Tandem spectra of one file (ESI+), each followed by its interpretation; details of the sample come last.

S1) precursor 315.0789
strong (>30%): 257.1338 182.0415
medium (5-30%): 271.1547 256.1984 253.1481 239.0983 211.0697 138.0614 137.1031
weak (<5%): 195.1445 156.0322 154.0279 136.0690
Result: Ion formula probably C10H16N2NaO8+. Some main peaks are unassigned, so the spectrum may be mixed. RT = 221 s

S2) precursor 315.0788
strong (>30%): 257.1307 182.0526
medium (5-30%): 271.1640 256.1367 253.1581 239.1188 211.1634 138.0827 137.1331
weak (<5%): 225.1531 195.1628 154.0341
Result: Ion formula probably C10H16N2NaO8+. This scan alone may not settle the call. Some main peaks are unassigned, so the spectrum may be mixed. RT = 226 s

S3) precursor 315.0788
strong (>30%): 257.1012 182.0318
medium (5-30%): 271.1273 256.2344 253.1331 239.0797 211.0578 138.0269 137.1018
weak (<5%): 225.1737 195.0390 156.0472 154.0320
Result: Ion formula probably C10H16N2NaO8+. This scan alone may not settle the call. Some main peaks are unassigned, so the spectrum may be mixed. RT = 224 s

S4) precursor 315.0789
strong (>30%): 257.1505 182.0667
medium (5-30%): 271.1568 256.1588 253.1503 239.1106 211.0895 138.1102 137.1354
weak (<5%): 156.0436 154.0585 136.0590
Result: The ion is C10H16N2NaO8+. This scan alone may not settle the call. Some main peaks are unassigned, so the spectrum may be mixed. RT = 231 s

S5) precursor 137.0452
strong (>30%): 119.0340 [C5H3N4+ (H2O lost)] 109.1351
medium (5-30%): 120.1252 95.1216 93.0753 91.1071
weak (<5%): 108.0548 94.0597
Result: The ion is C5H5N4O+. This scan alone may not settle the call. Estimated probability 0.93. RT = 228 s.
Ranked candidates for C5H4N4O [M+H]+: Allopurinol, Oc1ncnc2n[nH]cc12 (0.17); 9-hydroxypurine, On1cnc2cncnc21 (0.04); Hypoxanthine, Oc1ncnc2nc[nH]c12 (0.03); 2-Hydroxypurine, O=c1ncc2[nH]cnc2[nH]1 (0.03); something else (0.73)

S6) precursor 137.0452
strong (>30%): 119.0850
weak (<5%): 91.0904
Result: Ion formula probably C4H9O5+. This scan alone may not settle the call. Some main peaks are unassigned, so the spectrum may be mixed. RT = 230 s

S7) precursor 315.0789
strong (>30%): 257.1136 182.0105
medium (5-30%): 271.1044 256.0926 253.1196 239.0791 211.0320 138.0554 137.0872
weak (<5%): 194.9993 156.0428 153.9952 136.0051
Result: Ion formula probably C10H16N2NaO8+. This scan alone may not settle the call. Some main peaks are unassigned, so the spectrum may be mixed. RT = 230 s

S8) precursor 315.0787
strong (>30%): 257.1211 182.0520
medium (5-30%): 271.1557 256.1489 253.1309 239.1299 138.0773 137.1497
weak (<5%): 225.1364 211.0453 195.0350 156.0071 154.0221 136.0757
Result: The ion is C10H16N2NaO8+. This scan alone may not settle the call. Some main peaks are unassigned, so the spectrum may be mixed. RT = 227 s

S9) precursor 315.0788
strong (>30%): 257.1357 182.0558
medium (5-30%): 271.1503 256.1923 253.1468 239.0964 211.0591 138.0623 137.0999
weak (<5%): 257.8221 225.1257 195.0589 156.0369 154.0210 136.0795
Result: The ion is C10H16N2NaO8+. This scan alone may not settle the call. Some main peaks are unassigned, so the spectrum may be mixed. RT = 228 s

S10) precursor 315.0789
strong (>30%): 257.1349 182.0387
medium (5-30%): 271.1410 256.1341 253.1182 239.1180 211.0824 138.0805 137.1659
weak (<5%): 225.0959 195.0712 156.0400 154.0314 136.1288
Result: The ion is C10H16N2NaO8+. This scan alone may not settle the call. Some main peaks are unassigned, so the spectrum may be mixed. RT = 225 s

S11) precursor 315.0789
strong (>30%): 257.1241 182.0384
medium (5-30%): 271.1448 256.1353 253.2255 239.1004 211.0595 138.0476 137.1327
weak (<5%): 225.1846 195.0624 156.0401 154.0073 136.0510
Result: The ion is C10H16N2NaO8+. This scan alone may not settle the call. Some main peaks are unassigned, so the spectrum may be mixed. RT = 229 s

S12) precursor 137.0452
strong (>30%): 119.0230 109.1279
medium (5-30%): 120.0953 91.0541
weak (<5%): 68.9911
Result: Ion formula probably C5H5N4O+. This scan alone may not settle the call. Some main peaks are unassigned, so the spectrum may be mixed. RT = 226 s

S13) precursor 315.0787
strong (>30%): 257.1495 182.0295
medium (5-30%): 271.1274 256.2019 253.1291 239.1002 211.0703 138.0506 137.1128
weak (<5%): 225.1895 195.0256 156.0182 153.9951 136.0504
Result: Ion formula probably C10H16N2NaO8+. This scan alone may not settle the call. Some main peaks are unassigned, so the spectrum may be mixed. RT = 223 s

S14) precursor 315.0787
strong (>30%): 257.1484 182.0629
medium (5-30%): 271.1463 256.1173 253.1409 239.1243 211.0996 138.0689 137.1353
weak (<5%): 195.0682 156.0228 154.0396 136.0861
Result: Ion formula probably C10H16N2NaO8+. This scan alone may not settle the call. Some main peaks are unassigned, so the spectrum may be mixed. RT = 222 s

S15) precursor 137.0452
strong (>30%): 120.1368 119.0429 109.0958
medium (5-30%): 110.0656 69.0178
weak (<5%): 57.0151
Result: Ion formula probably C5H5N4O+. This scan alone may not settle the call. Some main peaks are unassigned, so the spectrum may be mixed. RT = 227 s

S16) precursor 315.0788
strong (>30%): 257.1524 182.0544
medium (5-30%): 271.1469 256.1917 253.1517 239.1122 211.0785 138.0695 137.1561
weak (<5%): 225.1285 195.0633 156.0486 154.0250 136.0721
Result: The ion is C10H16N2NaO8+. This scan alone may not settle the call. Some main peaks are unassigned, so the spectrum may be mixed. RT = 226 s

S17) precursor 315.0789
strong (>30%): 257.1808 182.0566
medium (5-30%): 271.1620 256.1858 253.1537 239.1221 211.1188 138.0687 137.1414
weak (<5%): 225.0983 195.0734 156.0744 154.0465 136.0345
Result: The ion is C10H16N2NaO8+. This scan alone may not settle the call. Some main peaks are unassigned, so the spectrum may be mixed. RT = 232 s

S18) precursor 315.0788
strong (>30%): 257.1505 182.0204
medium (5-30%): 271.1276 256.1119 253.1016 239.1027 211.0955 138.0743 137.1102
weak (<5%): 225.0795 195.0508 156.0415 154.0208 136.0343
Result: Ion formula probably C10H16N2NaO8+. This scan alone may not settle the call. Some main peaks are unassigned, so the spectrum may be mixed. RT = 220 s

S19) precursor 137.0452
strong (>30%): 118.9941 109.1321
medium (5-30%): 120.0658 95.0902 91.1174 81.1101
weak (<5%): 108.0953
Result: Ion formula probably C4H9O5+. This scan alone may not settle the call. Some main peaks are unassigned, so the spectrum may be mixed. RT = 229 s

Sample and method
MS platform: LTQ Orbitrap Velos (Thermo Scientific)
Preparation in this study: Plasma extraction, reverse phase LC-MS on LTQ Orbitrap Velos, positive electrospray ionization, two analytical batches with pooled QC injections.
Sample: run type: pooled QC
Project: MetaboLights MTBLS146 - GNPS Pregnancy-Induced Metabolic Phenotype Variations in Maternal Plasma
